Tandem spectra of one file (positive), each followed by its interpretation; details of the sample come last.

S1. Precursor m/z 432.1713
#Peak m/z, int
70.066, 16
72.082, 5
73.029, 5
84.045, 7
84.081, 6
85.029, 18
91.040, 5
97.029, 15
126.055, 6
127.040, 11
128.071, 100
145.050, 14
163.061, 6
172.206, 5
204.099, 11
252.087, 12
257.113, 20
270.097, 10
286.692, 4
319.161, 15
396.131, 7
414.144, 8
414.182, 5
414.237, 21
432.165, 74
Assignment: Low-mass fragments fit 163.061 C6H11O5+, 128.071 C6H10NO2+, 127.040 C6H7O3+, 97.029 C5H5O2+, 85.029 C4H5O2+, 84.081 C5H10N+, 84.045 C4H6NO+, 70.066 C4H8N+. Observed at 4.3 min.

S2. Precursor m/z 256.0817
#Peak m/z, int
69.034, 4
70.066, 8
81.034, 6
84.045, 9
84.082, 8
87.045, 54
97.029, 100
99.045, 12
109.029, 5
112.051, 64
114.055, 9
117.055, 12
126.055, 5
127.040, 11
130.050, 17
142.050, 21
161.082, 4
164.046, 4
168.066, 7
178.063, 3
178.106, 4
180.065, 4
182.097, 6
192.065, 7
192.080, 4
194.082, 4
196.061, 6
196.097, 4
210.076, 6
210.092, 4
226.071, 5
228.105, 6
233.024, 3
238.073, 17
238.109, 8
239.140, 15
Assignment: Mass differences fit H2O to 238.073, C5H7NO3 to 127.040. Low-mass fragments fit 142.050 C6H8NO3+, 130.050 C5H8NO3+, 127.040 C6H7O3+, 117.055 C5H9O3+, 112.051 C4H6N3O+, 99.045 C5H7O2+, 97.029 C5H5O2+, 87.045 C4H7O2+. Observed at 4.3 min.

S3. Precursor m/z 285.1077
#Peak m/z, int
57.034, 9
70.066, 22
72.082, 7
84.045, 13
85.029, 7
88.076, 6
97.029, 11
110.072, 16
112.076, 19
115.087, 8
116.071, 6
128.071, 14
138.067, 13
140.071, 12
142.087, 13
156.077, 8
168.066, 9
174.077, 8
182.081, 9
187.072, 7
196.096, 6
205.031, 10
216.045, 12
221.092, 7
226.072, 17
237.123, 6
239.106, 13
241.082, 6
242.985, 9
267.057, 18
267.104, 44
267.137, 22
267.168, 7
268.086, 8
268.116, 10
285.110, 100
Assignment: Best ion formula, uncertain: C12H17N2O6+. Another ion of the same compound would help confirm this. Confidence 0.88. Observed at 4.3 min.

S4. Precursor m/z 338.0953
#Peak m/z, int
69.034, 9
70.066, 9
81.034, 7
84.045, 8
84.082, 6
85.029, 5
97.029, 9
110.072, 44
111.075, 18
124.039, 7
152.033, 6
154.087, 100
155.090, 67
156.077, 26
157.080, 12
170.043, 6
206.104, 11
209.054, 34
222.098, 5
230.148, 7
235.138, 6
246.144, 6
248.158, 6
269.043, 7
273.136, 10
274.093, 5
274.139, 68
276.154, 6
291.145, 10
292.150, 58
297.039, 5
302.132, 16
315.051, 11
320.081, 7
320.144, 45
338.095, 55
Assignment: Mass differences fit C5H7NO3 to 209.054. Low-mass fragments fit 156.077 C6H10N3O2+, 154.087 C8H12NO2+, 110.072 C5H8N3+, 97.029 C5H5O2+, 84.045 C4H6NO+, 81.034 C5H5O+, 70.066 C4H8N+, 69.034 C4H5O+. Observed at 4.3 min.

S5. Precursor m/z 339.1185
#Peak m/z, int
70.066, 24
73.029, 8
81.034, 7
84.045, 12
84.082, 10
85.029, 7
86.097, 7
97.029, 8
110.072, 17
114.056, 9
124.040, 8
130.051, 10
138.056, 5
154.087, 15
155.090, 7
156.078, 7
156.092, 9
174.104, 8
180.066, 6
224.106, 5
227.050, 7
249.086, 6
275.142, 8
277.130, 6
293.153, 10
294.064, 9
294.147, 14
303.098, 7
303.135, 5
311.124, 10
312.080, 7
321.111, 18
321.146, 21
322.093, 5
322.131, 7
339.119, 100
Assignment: Best ion formula, uncertain: C15H19N2O7+. Confidence 0.54. Observed at 4.4 min.

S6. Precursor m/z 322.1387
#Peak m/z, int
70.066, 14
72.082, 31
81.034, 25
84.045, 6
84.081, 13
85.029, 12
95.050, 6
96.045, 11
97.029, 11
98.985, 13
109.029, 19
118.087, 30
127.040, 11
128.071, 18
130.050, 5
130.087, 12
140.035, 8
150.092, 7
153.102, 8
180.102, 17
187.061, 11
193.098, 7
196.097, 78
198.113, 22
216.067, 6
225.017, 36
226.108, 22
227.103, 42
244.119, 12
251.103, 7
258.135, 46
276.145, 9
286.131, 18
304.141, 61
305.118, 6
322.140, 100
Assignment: Low-mass fragments fit 128.071 C6H10NO2+, 118.087 C5H12NO2+, 109.029 C6H5O2+, 85.029 C4H5O2+, 84.081 C5H10N+, 81.034 C5H5O+, 72.082 C4H10N+, 70.066 C4H8N+. Observed at 4.4 min.

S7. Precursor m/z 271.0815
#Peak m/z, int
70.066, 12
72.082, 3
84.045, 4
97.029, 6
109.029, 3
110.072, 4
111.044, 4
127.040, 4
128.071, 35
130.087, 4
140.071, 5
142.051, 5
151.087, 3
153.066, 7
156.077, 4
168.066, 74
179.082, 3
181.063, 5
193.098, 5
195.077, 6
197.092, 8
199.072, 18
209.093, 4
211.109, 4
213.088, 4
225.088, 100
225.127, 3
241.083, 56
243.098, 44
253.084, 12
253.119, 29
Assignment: Low-mass fragments fit 168.066 C8H10NO3+, 128.071 C6H10NO2+, 97.029 C5H5O2+, 70.066 C4H8N+. Observed at 4.4 min.

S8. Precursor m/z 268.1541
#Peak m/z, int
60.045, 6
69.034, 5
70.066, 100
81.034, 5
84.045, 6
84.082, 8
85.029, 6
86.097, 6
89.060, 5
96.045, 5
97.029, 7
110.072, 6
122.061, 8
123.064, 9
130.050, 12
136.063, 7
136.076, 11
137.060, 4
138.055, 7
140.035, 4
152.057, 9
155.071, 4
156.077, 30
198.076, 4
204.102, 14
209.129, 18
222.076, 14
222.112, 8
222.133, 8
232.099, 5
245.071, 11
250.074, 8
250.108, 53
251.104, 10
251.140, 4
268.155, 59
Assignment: Low-mass fragments fit 138.055 C7H8NO2+, 136.063 C5H6N5+, 130.050 C5H8NO3+, 122.061 C7H8NO+, 97.029 C5H5O2+, 86.097 C5H12N+, 84.082 C5H10N+, 70.066 C4H8N+. Observed at 4.4 min.

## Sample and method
Source given for the study: cereal vinegar sediment (food)
Instrument: Q Exactive HF-X
Extract: 80% methanol
Method: positive mode, HSS T3, Q Exactive HF-X
Material: cereal vinegar sediment
Study: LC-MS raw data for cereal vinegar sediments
